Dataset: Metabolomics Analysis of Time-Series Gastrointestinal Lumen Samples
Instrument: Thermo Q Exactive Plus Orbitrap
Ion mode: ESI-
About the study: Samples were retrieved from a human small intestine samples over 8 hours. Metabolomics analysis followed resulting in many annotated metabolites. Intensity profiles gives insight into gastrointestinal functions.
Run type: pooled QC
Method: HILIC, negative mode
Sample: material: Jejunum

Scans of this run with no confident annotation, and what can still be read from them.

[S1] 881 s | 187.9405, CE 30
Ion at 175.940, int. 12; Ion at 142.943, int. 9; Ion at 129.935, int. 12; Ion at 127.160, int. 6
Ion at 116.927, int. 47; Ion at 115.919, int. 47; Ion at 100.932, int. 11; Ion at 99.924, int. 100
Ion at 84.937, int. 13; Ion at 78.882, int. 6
Likely inorganic or metal-containing ion. (p = 0.80)

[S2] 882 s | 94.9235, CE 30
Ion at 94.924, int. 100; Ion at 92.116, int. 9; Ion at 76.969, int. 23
Likely inorganic or metal-containing ion. This scan alone may not settle the call. (p = 0.77)

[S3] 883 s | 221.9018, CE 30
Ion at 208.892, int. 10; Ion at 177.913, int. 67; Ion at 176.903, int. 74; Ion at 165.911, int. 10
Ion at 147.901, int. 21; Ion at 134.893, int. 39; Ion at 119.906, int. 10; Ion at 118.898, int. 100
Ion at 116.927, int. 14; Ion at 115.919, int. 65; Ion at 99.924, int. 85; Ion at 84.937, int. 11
Likely inorganic or metal-containing ion. (p = 0.80)

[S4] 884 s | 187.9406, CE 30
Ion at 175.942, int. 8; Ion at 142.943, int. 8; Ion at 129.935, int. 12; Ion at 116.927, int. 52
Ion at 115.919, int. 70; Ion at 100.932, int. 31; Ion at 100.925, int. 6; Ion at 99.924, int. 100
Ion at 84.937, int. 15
Likely inorganic or metal-containing ion. (p = 0.80)

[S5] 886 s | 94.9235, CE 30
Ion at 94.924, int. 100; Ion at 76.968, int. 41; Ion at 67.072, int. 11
Likely inorganic or metal-containing ion. This scan alone may not settle the call. (p = 0.77)

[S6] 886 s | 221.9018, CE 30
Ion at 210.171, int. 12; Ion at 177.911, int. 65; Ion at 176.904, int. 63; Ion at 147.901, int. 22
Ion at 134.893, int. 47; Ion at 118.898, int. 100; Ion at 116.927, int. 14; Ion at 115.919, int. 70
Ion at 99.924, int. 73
Likely inorganic or metal-containing ion. (p = 0.80)

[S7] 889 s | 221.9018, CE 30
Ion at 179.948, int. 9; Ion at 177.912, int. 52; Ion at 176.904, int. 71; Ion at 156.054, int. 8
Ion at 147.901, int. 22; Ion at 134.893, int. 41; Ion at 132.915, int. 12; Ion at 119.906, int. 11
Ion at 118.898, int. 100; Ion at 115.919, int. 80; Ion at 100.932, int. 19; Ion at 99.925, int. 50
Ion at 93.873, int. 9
Likely inorganic or metal-containing ion. (p = 0.80)

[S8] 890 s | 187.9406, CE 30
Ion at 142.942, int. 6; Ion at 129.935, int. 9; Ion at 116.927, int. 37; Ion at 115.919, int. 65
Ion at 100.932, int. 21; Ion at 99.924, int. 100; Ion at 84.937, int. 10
Likely inorganic or metal-containing ion. (p = 0.80)

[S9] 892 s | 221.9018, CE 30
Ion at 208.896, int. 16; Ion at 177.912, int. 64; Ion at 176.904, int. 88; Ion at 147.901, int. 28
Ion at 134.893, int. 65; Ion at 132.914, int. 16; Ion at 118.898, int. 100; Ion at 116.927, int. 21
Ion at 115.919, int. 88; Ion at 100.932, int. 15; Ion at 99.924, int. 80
Likely inorganic or metal-containing ion. (p = 0.80)

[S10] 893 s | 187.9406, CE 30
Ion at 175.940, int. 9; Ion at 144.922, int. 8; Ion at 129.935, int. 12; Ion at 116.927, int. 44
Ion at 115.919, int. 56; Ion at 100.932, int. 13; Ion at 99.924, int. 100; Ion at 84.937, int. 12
Likely inorganic or metal-containing ion. (p = 0.80)

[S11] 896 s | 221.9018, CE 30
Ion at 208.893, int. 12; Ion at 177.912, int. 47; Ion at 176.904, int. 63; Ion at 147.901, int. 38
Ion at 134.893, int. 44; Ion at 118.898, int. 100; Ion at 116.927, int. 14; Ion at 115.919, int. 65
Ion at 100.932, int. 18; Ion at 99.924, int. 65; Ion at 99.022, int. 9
Likely inorganic or metal-containing ion. (p = 0.80)

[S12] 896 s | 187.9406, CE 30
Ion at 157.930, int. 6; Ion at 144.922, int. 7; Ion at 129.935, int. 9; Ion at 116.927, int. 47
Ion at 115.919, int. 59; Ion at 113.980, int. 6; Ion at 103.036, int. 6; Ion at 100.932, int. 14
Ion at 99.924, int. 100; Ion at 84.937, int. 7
Likely inorganic or metal-containing ion. (p = 0.80)

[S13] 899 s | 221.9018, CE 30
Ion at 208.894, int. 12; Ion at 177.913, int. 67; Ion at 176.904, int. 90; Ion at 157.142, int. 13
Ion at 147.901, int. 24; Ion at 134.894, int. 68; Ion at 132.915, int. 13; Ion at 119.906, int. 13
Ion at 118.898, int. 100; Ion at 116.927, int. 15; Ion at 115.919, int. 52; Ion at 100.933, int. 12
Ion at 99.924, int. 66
Likely inorganic or metal-containing ion. (p = 0.80)

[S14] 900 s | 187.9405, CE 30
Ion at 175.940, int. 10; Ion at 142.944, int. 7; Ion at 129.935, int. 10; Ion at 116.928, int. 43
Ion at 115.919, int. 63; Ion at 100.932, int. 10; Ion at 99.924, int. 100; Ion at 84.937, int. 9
Likely inorganic or metal-containing ion. (p = 0.80)
